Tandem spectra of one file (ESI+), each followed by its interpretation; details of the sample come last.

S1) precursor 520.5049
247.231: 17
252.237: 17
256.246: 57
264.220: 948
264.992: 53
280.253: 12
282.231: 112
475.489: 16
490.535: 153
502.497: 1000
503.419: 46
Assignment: Composition C34H66NO2+; not identified further. A better scan would help confirm this. Eluted at 48.6 min.

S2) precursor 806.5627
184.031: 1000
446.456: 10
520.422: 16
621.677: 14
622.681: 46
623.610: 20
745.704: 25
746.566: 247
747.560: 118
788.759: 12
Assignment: A weak lead: PC 38:6, C46H80NO8P, [M+H]+. This ion alone may not settle the call. Eluted at 46.9 min.

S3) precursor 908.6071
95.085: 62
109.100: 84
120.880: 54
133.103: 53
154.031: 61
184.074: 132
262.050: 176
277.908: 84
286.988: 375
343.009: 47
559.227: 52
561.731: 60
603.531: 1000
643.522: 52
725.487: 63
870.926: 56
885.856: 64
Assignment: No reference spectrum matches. Formula: undetermined. Fragments with one fitting formula: 109.100 C8H13+, 95.085 C7H11+. Eluted at 45.0 min.

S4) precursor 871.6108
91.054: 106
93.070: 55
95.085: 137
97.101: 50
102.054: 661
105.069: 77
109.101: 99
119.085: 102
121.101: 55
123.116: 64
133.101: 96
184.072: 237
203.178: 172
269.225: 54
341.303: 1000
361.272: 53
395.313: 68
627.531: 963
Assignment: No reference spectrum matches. Formula: undetermined. Fragments with one fitting formula: 133.101 C10H13+, 123.116 C9H15+, 121.101 C9H13+, 119.085 C9H11+, 109.101 C8H13+, 105.069 C8H9+, 102.054 C4H8NO2+, 97.101 C7H13+, 95.085 C7H11+, 93.070 C7H9+, 91.054 C7H7+. Eluted at 46.5 min.

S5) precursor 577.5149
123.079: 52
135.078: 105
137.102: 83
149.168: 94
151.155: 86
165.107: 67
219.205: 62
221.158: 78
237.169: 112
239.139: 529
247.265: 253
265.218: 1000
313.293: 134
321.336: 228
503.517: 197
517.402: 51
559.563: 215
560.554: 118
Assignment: Composition C37H69O4+; not identified further. A better scan would help confirm this. Eluted at 46.1 min.

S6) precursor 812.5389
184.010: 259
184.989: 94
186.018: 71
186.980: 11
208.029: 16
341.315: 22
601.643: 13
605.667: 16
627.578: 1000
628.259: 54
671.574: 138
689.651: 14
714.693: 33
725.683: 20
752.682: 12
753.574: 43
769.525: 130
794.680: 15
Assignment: Composition C44H79NO10P+; not identified further. A better scan would help confirm this. Eluted at 50.3 min.

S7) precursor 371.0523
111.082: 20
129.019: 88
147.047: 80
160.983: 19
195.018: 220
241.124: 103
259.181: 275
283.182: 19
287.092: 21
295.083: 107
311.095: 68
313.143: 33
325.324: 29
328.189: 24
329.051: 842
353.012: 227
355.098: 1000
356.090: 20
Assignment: Likely metal adduct ion. A better scan would help confirm this. Eluted at 45.5 min.

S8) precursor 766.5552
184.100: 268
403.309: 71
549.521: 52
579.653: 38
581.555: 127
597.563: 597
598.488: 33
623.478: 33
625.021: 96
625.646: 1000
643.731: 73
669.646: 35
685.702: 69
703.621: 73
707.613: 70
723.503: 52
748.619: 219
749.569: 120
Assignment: Ion formula probably C40H81NO10P+. Some main peaks are unassigned, so the spectrum may be mixed. Eluted at 45.5 min.

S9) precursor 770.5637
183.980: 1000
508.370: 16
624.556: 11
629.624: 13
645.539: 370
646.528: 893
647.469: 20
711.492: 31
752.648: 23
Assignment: Ion formula probably C43H81NO8P+. Eluted at 48.3 min.

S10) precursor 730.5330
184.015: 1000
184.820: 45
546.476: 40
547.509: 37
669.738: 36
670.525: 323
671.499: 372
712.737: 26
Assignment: Ion formula probably C40H77NO8P+. Eluted at 48.1 min.
Peak assignments: 184.015 = C7H7NO3P+; 671.499 = C38H72O7P+ (C2H5NO lost)

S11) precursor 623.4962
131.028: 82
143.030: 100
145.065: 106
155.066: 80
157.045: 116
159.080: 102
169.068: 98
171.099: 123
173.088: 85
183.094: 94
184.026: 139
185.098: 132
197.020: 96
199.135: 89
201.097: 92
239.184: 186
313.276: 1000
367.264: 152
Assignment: Composition C41H67O4+; not identified further. A better scan would help confirm this. Eluted at 48.9 min.

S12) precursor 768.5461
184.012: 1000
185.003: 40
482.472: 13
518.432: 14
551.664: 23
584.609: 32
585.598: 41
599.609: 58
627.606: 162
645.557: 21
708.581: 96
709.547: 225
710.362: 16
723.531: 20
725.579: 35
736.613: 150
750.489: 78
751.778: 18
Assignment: A weak lead: PC 33:1, C41H80NO8P, [M+Na]+. Eluted at 47.9 min.
Peak assignments: 184.012 = C5H8NNaO3P+; 599.609 = C40H80NaO+; 709.547 = C40H79NaO6P+ (CHNO2 lost)

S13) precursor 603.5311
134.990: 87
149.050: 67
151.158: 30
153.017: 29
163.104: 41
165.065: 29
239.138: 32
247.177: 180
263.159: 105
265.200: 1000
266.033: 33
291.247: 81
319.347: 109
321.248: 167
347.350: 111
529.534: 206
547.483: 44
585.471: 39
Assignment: Ion formula probably C39H71O4+. Eluted at 45.2 min.

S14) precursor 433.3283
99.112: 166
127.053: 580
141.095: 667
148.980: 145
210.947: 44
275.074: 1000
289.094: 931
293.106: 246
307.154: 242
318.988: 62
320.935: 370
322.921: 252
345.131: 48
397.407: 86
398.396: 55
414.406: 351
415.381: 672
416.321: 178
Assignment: Ion formula probably C27H45O4+. Some main peaks are unassigned, so the spectrum may be mixed. Eluted at 47.3 min.

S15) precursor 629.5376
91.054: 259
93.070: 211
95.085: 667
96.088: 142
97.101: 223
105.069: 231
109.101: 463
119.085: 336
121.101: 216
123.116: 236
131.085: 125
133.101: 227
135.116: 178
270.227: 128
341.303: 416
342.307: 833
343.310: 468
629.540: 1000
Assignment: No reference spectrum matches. Formula: undetermined. Fragments with one fitting formula: 135.116 C10H15+, 133.101 C10H13+, 131.085 C10H11+, 123.116 C9H15+, 121.101 C9H13+, 119.085 C9H11+, 109.101 C8H13+, 105.069 C8H9+, 97.101 C7H13+, 95.085 C7H11+, 93.070 C7H9+, 91.054 C7H7+. Commonly read as 91.054 (benzyl or tropylium), though other structures fit. Eluted at 45.6 min.

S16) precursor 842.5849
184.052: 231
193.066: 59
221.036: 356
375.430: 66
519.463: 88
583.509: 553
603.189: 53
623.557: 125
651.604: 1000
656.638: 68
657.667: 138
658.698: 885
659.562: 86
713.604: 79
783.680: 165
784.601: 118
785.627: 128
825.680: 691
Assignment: Ion formula probably C46H85NO10P+. Eluted at 46.3 min.

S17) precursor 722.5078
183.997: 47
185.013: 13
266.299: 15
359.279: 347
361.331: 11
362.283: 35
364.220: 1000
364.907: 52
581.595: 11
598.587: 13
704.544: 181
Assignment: Composition C41H73NO7P+; not identified further. A better scan would help confirm this. Eluted at 49.6 min.

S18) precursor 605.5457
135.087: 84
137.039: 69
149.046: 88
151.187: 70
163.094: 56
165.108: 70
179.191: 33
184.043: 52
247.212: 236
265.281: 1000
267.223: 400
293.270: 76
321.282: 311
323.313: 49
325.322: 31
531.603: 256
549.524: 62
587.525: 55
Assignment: Composition C39H73O4+; not identified further. A better scan would help confirm this. Eluted at 49.5 min.

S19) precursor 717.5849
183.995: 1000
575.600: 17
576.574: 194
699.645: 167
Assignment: Ion formula probably C40H82N2O6P+. Eluted at 49.9 min.

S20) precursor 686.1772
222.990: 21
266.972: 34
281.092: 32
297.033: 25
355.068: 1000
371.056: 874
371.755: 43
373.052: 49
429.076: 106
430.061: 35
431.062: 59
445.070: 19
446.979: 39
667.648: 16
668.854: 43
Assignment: Likely siloxane background ion. A better scan would help confirm this. Eluted at 46.3 min.

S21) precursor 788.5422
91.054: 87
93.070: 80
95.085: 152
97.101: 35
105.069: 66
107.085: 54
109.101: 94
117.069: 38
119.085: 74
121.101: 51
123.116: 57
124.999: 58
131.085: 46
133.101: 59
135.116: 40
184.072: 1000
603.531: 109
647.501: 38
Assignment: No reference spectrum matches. Formula: undetermined. Fragments with one fitting formula: 133.101 C10H13+, 123.116 C9H15+, 121.101 C9H13+, 119.085 C9H11+, 109.101 C8H13+, 107.085 C8H11+, 105.069 C8H9+, 95.085 C7H11+, 93.070 C7H9+, 91.054 C7H7+. Eluted at 46.4 min.

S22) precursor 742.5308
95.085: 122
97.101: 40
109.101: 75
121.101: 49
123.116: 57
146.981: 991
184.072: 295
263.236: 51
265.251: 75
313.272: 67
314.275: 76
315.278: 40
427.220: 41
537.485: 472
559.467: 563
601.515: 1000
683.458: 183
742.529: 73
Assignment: Ion formula probably C41H77NO8P+. A better scan would help confirm this. Eluted at 51.0 min.
Peak assignments: 95.085 = C7H11+; 109.101 = C8H13+; 121.101 = C9H13+; 123.116 = C9H15+; 184.072 = C5H15NO4P+; 263.236 = C18H31O+; 265.251 = C18H33O+; 313.272 = C19H37O3+; 427.220 = C22H36O6P+; 537.485 = C34H65O4+; 601.515 = C39H69O4+; 683.458 = C38H68O8P+ (C3H9N lost); 742.529 = C41H77NO8P+ precursor

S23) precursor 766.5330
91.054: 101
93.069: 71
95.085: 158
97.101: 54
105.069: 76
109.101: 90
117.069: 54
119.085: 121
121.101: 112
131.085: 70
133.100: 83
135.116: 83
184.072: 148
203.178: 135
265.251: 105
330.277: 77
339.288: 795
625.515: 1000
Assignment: Composition C43H77NO8P+; not identified further. Eluted at 51.3 min.
Peak assignments: 91.054 = C7H7+; 93.069 = C7H9+; 95.085 = C7H11+; 97.101 = C7H13+; 105.069 = C8H9+; 109.101 = C8H13+; 117.069 = C9H9+; 119.085 = C9H11+; 121.101 = C9H13+; 131.085 = C10H11+; 133.100 = C10H13+; 135.116 = C10H15+; 184.072 = C5H15NO4P+; 203.178 = C15H23+; 265.251 = C18H33O+; 330.277 = C22H36NO+; 339.288 = C21H39O3+

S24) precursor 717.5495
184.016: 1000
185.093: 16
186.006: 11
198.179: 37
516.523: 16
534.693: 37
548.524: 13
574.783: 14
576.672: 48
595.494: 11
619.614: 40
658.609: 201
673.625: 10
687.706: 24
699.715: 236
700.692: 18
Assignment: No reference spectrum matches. Tentative formulas, best first: C39H78N2O7P+ (score 0.13, explains 41%). Eluted at 47.2 min.

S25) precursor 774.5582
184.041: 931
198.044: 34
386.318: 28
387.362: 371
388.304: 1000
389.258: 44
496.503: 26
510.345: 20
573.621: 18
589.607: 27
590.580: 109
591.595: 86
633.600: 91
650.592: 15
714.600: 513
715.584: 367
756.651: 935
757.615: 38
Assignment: A weak lead: PS 36:0, C42H82NO10P, [M+H-H2O]+. Eluted at 50.1 min.

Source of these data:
Source: Mus musculus
Acquired on: LTQ Orbitrap Velos Pro
Method: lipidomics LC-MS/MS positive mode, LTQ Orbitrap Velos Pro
Time: 7 days
Material: lung
Title: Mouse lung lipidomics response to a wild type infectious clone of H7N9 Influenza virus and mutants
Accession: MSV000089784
